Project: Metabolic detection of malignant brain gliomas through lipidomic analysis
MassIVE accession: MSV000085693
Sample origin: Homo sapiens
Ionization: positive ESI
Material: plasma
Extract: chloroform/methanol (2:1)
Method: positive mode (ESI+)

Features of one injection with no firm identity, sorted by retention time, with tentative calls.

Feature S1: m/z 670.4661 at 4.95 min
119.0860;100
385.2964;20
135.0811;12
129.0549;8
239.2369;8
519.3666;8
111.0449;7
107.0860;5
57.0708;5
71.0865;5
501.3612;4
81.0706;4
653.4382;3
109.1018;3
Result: Likely formula C40H60O7 ([M+NH4]+, ion C40H64NO7+). Estimated probability 0.79.
Peak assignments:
m/z 57.0708 C4H9+
m/z 71.0865 C5H11+
m/z 107.0860 C8H11+
m/z 111.0449 C6H7O2+
m/z 119.0860 C9H11+
m/z 129.0549 C6H9O3+
m/z 135.0811 C9H11O+
m/z 385.2964 C22H41O5+
m/z 501.3612 C31H49O5+

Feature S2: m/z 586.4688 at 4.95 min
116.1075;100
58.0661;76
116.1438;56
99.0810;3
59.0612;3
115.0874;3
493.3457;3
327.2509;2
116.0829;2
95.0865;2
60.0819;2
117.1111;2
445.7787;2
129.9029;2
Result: Fragments with one fitting formula: 116.1438 C7H18N+, 116.1075 C6H14NO+, 58.0661 C3H8N+.

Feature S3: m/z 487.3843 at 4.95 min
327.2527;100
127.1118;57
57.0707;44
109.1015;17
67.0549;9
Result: Fragments with one fitting formula: 109.1015 C8H13+, 67.0549 C5H7+, 57.0707 C4H9+.

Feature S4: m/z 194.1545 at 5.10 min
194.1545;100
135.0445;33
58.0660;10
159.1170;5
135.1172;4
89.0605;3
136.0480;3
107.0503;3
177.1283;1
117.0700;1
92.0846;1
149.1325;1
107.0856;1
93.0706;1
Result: Likely formula C12H19NO ([M+H]+, ion C12H20NO+).

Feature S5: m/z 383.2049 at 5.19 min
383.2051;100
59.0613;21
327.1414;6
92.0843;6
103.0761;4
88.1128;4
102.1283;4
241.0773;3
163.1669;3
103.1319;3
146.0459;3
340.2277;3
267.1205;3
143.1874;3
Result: Tentative composition C18H32NaO7+. The call may need more than this one scan.

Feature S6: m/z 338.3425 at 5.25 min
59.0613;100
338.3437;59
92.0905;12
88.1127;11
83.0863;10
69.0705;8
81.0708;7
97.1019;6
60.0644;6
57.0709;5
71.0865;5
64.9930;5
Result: Composition C22H44NO+; not identified further. A better scan would help confirm this. Some main peaks are unassigned, so the spectrum may be mixed.

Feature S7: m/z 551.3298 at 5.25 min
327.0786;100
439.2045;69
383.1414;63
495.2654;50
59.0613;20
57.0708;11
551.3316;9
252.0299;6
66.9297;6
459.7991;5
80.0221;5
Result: [M+H]+ of C34H47O4P; best candidate, uncertain: bis(2,4-ditert-butylphenyl) phenyl phosphate, CC(C)(C)c1ccc(OP(=O)(Oc2ccccc2)Oc2ccc(C(C)(C)C)cc2C(C)(C)C)c(C(C)(C)C)c1. Class: Organic phosphoric acids and derivatives. Estimated probability 0.67.
Peak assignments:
m/z 57.0708 C4H9+
m/z 327.0786 C18H16O4P+
m/z 383.1414 C22H24O4P+
m/z 439.2045 C26H32O4P+
m/z 551.3316 C34H48O4P+ precursor
Possible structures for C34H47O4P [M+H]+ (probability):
bis(2,4-ditert-butylphenyl) phenyl phosphate, CC(C)(C)c1ccc(OP(=O)(Oc2ccccc2)Oc2ccc(C(C)(C)C)cc2C(C)(C)C)c(C(C)(C)C)c1 (67%)
something else (33%)

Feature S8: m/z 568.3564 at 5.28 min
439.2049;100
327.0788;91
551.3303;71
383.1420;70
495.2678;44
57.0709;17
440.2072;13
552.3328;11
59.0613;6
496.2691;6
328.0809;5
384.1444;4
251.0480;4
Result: Likely formula C34H47O4P ([M+NH4]+, ion C34H51NO4P+). Class: Organic phosphoric acids and derivatives. Estimated probability 0.89.
Peak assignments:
m/z 57.0709 C4H9+
m/z 327.0788 C18H16O4P+
m/z 383.1420 C22H24O4P+
m/z 439.2049 C26H32O4P+
m/z 495.2678 C30H40O4P+ (loss of C4H11N)
m/z 551.3303 C34H48O4P+ (loss of NH3)
Possible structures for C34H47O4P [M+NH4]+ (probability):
bis(2,4-ditert-butylphenyl) phenyl phosphate, CC(C)(C)c1ccc(OP(=O)(Oc2ccccc2)Oc2ccc(C(C)(C)C)cc2C(C)(C)C)c(C(C)(C)C)c1 (44%)
CC(C)(C)c1ccc(OP(=O)(Oc2ccc(C(C)(C)C)cc2)Oc2ccc(C(C)(C)C)cc2C(C)(C)C)cc1 (in silico) (4%)
something else (52%)

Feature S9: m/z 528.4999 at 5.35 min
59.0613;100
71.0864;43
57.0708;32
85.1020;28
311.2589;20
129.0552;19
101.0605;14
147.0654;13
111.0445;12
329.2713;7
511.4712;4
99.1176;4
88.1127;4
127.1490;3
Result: Likely formula C32H62O4 ([M+NH4]+, ion C32H66NO4+). Class: Fatty Acyls. Estimated probability 0.91.
Peak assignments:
m/z 57.0708 C4H9+
m/z 71.0864 C5H11+
m/z 85.1020 C6H13+
m/z 101.0605 C5H9O2+
m/z 111.0445 C6H7O2+
m/z 129.0552 C6H9O3+
m/z 147.0654 C6H11O4+
m/z 329.2713 C19H37O4+
Possible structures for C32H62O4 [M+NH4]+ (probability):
bis(11-methyldodecyl) hexanedioate, CC(C)CCCCCCCCCCOC(=O)CCCCC(=O)OCCCCCCCCCCC(C)C (16%)
ditridecyl hexanedioate, CCCCCCCCCCCCCOC(=O)CCCCC(=O)OCCCCCCCCCCCCC (12%)
something else (72%)

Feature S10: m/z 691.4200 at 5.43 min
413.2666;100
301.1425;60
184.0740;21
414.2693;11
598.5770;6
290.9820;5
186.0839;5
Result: Likely formula C40H60O8 ([M+Na]+, ion C40H60NaO8+). Estimated probability 0.74.
Peak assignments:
m/z 184.0740 C9H12O4+•
m/z 301.1425 C16H22NaO4+
m/z 413.2666 C24H38NaO4+

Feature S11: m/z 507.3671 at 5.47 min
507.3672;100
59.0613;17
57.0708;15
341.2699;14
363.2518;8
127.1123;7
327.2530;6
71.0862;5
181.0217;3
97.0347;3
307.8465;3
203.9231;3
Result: Composition C28H52NaO6+; not identified further. Class: Glycerolipids. Estimated probability 0.98.
Peak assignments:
m/z 57.0708 C4H9+
m/z 71.0862 C5H11+
m/z 127.1123 C8H15O+
m/z 327.2530 C17H36NaO4+
m/z 341.2699 C20H37O4+
m/z 363.2518 C20H36NaO4+
m/z 507.3672 C28H52NaO6+ precursor

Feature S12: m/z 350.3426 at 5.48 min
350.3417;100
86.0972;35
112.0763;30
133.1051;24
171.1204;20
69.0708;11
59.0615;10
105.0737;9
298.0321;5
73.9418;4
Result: Likely formula C23H43NO ([M+H]+, ion C23H44NO+). Class: Piperidines. Estimated probability 0.96.
Peak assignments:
m/z 69.0708 C5H9+
m/z 86.0972 C5H12N+
m/z 112.0763 C6H10NO+
m/z 350.3417 C23H44NO+ precursor

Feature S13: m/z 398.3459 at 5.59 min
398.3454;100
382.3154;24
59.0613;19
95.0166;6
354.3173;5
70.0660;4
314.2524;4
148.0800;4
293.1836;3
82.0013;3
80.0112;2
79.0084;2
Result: Fragments with one fitting formula: 70.0660 C4H8N+, 59.0613 C2H7N2+. Often a marker: 70.0660 (proline immonium); isomers are possible.

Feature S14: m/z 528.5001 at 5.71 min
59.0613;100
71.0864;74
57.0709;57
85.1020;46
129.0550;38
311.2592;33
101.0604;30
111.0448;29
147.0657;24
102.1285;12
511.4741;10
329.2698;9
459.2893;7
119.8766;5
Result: Likely formula C32H62O4 ([M+NH4]+, ion C32H66NO4+). Class: Fatty Acyls. Estimated probability 0.91.
Peak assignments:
m/z 57.0709 C4H9+
m/z 71.0864 C5H11+
m/z 85.1020 C6H13+
m/z 101.0604 C5H9O2+
m/z 111.0448 C6H7O2+
m/z 129.0550 C6H9O3+
m/z 147.0657 C6H11O4+
m/z 329.2698 C19H37O4+
m/z 511.4741 C32H63O4+ (loss of NH3)
Possible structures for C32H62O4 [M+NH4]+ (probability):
bis(11-methyldodecyl) hexanedioate, CC(C)CCCCCCCCCCOC(=O)CCCCC(=O)OCCCCCCCCCCC(C)C (16%)
ditridecyl hexanedioate, CCCCCCCCCCCCCOC(=O)CCCCC(=O)OCCCCCCCCCCCCC (12%)
something else (72%)

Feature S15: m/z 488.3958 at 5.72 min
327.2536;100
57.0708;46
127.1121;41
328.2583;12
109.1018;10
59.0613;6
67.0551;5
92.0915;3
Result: Tentative composition C27H54NO6+.
Peak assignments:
m/z 57.0708 C4H9+
m/z 67.0551 C5H7+
m/z 109.1018 C8H13+
m/z 127.1121 C8H15O+
m/z 327.2536 C19H35O4+

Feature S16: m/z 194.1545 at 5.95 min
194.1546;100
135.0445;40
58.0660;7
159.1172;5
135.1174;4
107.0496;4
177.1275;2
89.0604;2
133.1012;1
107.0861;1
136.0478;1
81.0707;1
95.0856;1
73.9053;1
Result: Likely formula C12H19NO ([M+H]+, ion C12H20NO+).

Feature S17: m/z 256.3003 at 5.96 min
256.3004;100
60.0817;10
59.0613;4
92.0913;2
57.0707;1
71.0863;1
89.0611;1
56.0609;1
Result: Likely formula C17H38N ([M]+, ion C17H38N+). Class: Organonitrogen compounds. Estimated probability 0.87.
Peak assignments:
m/z 57.0707 C4H9+
m/z 60.0817 C3H10N+
m/z 71.0863 C5H11+
m/z 256.3004 C17H38N+ precursor
Possible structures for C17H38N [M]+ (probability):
Trimethyltetradecylammonium, CCCCCCCCCCCCCC[N+](C)(C)C (30%)
something else (70%)

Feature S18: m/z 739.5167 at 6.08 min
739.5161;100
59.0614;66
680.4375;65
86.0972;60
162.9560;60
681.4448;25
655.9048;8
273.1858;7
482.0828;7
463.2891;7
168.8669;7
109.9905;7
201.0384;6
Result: Fragments with one fitting formula: 86.0972 C5H12N+, 59.0614 C2H7N2+. Often a marker: 86.0972 (leucine or isoleucine immonium); isomers are possible.

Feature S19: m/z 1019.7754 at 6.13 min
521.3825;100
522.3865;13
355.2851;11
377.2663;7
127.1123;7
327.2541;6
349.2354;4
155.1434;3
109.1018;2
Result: Composition C58H108NaO12+; not identified further. Some main peaks are unassigned, so the spectrum may be mixed.

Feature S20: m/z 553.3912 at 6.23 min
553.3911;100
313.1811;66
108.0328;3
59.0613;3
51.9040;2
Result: Tentative composition C30H58NaO5S+. A better scan would help confirm this. Estimated probability 0.69.
Peak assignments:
m/z 313.1811 C15H30NaO3S+
m/z 553.3911 C30H58NaO5S+ precursor
Possible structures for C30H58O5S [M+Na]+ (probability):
Didodecyl 3,3'-sulphinylbispropionate, CCCCCCCCCCCCOC(=O)CC[S+]([O-])CCC(=O)OCCCCCCCCCCCC (24%)
something else (76%)

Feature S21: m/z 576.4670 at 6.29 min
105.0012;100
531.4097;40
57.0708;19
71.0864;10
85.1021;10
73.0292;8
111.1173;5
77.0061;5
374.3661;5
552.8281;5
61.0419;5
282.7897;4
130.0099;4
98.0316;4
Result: Likely formula C32H62O5S ([M+NH4]+, ion C32H66NO5S+). Class: Carboxylic acids and derivatives. Estimated probability 0.85.
Peak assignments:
m/z 57.0708 C4H9+
m/z 71.0864 C5H11+
m/z 73.0292 C3H5O2+
m/z 77.0061 C2H5OS+
m/z 85.1021 C6H13+
m/z 105.0012 C3H5O2S+
m/z 111.1173 C8H15+
m/z 374.3661 C22H48NO3+
m/z 531.4097 C30H59O5S+ (loss of C2H7N)
Possible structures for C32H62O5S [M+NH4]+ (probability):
CCCCCCCCCCCCCOC(=O)CC[S+]([O-])CCC(=O)OCCCCCCCCCCCCC (in silico) (14%)
CCCCCCCCCCCCCCOC(=O)CC[S+]([O-])CCC(=O)OCCCCCCCCCCCC (in silico) (3%)
CCCCCCCCCCCCOC(=O)CCSCCC(=O)OCCCCCCCCCCCCCCO (in silico) (3%)
something else (80%)

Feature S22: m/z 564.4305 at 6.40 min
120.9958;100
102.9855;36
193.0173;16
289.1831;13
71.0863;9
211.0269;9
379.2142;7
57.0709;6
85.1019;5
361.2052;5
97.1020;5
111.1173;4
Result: Tentatively Propanoic acid, 3,3'-sulfonylbis-, didodecyl ester, CCCCCCCCCCCCOC(=O)CCS(=O)(=O)CCC(=O)OCCCCCCCCCCCC or a related isomer (C30H58O6S, [M+NH4]+). Class: Carboxylic acids and derivatives. Estimated probability 0.51.
Peak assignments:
m/z 57.0709 C4H9+
m/z 71.0863 C5H11+
m/z 85.1019 C6H13+
m/z 97.1020 C7H13+
m/z 102.9855 C3H3O2S+
m/z 111.1173 C8H15+
m/z 120.9958 C3H5O3S+
m/z 193.0173 C6H9O5S+
Possible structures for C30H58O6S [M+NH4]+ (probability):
Propanoic acid, 3,3'-sulfonylbis-, didodecyl ester, CCCCCCCCCCCCOC(=O)CCS(=O)(=O)CCC(=O)OCCCCCCCCCCCC (51%)
CC(C)CCCCCCCCCOC(=O)CCS(=O)(=O)CCC(=O)OCCCCCCCCCC(C)C (in silico) (4%)
something else (45%)

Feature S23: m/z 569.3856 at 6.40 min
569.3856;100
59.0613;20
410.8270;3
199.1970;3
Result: Composition C30H58NaO6S+; not identified further. This ion alone may not settle the call.

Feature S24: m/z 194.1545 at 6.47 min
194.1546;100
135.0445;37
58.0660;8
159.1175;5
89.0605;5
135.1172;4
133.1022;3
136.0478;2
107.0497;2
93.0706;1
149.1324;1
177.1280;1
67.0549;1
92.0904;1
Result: Likely formula C12H19NO ([M+H]+, ion C12H20NO+).

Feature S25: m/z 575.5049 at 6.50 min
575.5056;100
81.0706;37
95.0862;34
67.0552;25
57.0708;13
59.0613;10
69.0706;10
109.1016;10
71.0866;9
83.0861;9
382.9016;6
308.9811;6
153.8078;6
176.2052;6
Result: Tentative composition C37H67O4+. The call may need more than this one scan. Estimated probability 0.55.
Peak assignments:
m/z 57.0708 C4H9+
m/z 67.0552 C5H7+
m/z 69.0706 C5H9+
m/z 71.0866 C5H11+
m/z 81.0706 C6H9+
m/z 83.0861 C6H11+
m/z 95.0862 C7H11+
m/z 109.1016 C8H13+
m/z 575.5056 C37H67O4+ precursor

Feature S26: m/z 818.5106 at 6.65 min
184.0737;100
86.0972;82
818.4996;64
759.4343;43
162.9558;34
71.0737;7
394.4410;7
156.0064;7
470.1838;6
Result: Probably PC 36:5, C44H78NO8P, as [M+K]+. This ion alone may not settle the call. Estimated probability 0.78.
Peak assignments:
m/z 86.0972 C5H12N+
m/z 162.9558 C2H5KO4P+

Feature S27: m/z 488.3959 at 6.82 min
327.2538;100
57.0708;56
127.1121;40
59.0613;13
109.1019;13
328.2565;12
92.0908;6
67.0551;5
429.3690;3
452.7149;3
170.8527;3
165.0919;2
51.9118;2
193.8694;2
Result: Tentative composition C27H54NO6+.
Peak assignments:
m/z 57.0708 C4H9+
m/z 67.0551 C5H7+
m/z 109.1019 C8H13+
m/z 127.1121 C8H15O+
m/z 327.2538 C19H35O4+

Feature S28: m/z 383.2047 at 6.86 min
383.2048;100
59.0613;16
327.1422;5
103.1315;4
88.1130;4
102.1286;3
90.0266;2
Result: Losses from the precursor: C4H8 to 327.1422. Fragments with one fitting formula: 102.1286 C6H16N+, 88.1130 C5H14N+, 59.0613 C2H7N2+. Formula candidates: C16H27N6O5+ 0.13.

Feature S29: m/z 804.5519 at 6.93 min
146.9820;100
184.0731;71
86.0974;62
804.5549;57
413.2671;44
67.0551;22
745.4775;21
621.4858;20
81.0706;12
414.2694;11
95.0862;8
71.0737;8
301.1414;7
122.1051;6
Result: Probably PC 36:4, C44H80NO8P, as [M+Na]+. Estimated probability 0.72.
Peak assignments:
m/z 67.0551 C5H7+
m/z 81.0706 C6H9+
m/z 86.0974 C5H12N+
m/z 95.0862 C7H11+
m/z 146.9820 C2H5NaO4P+
m/z 184.0731 C9H12O4+•
m/z 804.5549 C44H80NNaO8P+ precursor
